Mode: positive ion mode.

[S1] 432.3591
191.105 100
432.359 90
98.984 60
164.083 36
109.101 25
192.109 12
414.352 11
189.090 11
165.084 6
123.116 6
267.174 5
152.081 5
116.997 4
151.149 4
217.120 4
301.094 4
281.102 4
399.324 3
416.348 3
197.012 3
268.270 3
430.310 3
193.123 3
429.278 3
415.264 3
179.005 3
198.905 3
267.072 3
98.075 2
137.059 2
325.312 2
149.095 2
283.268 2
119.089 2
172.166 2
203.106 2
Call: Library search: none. Formula: undetermined. Fragments with one fitting formula: 123.116 C9H15+, 109.101 C8H13+. Retention time: 506 s.

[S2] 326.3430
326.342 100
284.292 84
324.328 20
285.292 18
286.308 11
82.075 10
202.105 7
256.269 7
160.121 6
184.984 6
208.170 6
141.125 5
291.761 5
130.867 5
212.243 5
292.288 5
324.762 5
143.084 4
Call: The ion is C21H44NO+. A better scan would help confirm this. Retention time: 506 s.

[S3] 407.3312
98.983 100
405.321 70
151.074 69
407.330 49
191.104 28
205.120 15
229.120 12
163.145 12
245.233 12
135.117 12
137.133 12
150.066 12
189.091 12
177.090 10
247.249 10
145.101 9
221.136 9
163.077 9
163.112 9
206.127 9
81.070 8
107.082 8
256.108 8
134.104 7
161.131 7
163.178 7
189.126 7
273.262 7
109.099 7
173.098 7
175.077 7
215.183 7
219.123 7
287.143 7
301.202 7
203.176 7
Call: Best ion formula, uncertain: C22H48O4P+. A better scan would help confirm this. Retention time: 507 s.

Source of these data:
Species: Homo sapiens
Mass spectrometer: maXis impact HD
Preparation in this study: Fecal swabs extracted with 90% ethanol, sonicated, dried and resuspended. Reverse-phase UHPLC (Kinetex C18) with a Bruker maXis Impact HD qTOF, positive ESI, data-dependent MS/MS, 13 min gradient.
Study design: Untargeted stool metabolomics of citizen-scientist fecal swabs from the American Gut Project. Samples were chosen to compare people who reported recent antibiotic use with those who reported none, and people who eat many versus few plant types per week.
Extract: 90% ethanol-water
Method: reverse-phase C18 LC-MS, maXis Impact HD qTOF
Material: stool (fecal swab)
Title: American Gut Phase 1 - Metabolomics
